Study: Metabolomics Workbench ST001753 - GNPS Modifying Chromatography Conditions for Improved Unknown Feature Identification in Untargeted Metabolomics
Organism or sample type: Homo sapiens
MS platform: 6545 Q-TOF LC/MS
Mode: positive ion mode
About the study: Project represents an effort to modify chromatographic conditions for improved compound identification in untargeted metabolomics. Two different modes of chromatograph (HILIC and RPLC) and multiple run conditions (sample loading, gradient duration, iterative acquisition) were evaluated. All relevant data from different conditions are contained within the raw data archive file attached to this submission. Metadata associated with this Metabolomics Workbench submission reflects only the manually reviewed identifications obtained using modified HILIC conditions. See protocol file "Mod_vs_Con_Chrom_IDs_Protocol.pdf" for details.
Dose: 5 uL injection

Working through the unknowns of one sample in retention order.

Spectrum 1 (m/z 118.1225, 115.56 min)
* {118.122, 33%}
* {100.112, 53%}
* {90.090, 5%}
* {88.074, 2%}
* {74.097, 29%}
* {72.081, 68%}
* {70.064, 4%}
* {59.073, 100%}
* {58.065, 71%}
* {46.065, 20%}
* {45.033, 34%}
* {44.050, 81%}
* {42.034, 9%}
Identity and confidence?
Fragment formulas: 100.112 C6H14N+, 72.081 C4H10N+, 58.065 C3H8N+, 44.050 C2H6N+. [M+H]+ of C6H15NO, probably N,N-Diethylethanolamine, CCN(CC)CCO. Class: Organonitrogen compounds. (p = 0.80).
Chance of each structure for C6H15NO [M+H]+: N,N-Diethylethanolamine, CCN(CC)CCO, p=80%; none of these, p=20%

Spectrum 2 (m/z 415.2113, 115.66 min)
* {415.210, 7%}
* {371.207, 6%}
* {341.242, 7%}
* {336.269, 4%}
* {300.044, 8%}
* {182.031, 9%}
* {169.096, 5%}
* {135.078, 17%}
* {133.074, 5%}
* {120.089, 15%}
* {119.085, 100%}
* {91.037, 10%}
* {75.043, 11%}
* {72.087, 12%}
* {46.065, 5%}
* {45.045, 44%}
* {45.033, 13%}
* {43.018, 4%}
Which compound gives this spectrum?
Fragments: 119.085 C9H11+, 75.043 C3H7O2+, 45.033 C2H5O+. Likely formula C24H30O6 ([M+H]+, ion C24H31O6+). (p = 0.79)

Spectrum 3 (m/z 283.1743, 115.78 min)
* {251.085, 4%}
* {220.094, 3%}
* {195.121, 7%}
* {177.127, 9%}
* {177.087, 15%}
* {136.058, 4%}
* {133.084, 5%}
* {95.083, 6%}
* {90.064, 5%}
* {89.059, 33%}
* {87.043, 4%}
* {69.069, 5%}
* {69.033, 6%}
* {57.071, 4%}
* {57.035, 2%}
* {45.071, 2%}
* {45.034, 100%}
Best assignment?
Ion formula probably C12H27O7+. This ion alone may not settle the call. (p = 0.83)

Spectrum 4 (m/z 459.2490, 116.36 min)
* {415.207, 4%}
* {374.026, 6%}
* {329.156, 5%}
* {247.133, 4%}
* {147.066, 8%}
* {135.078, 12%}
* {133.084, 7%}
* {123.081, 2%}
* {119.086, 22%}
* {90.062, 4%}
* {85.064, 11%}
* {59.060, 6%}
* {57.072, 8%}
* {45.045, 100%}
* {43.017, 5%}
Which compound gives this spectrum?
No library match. Formula: undetermined. Low-mass fragments fit 119.086 C9H11+, 59.060 C2H7N2+.

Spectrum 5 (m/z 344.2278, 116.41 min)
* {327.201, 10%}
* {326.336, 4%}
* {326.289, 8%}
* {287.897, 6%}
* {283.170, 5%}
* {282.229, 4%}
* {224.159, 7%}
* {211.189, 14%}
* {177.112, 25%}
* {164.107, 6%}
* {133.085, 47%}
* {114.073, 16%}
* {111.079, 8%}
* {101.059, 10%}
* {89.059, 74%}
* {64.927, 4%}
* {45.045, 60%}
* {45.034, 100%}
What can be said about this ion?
Composition C14H34NO8+; not identified further. This ion alone may not settle the call.

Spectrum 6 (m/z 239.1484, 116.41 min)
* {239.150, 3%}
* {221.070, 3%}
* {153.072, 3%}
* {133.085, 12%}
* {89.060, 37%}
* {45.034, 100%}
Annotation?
Fragment formulas: 89.060 C4H9O2+, 45.034 C2H5O+. [M+H]+ of C10H22O6; probably pentaethylene glycol, OCCOCCOCCOCCOCCO or a near isomer. (p = 0.80).
Chance of each structure for C10H22O6 [M+H]+: pentaethylene glycol, OCCOCCOCCOCCOCCO, p=33%; none of these, p=67%

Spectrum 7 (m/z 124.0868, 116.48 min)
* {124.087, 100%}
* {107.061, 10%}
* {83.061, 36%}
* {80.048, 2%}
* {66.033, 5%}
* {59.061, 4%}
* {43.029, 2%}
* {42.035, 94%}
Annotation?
Composition C6H10N3+; not identified further. This scan alone may not settle the call.

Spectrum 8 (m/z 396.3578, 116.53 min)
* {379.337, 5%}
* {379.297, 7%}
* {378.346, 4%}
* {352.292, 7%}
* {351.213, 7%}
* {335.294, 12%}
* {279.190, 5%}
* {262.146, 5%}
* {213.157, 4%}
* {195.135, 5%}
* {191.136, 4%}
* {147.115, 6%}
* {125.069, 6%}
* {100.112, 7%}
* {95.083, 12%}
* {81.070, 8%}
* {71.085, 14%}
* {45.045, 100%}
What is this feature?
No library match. Formula candidates: C23H46N3O2+, score 0.49. Low-mass fragments fit 100.112 C6H14N+, 81.070 C6H9+, 71.085 C5H11+.
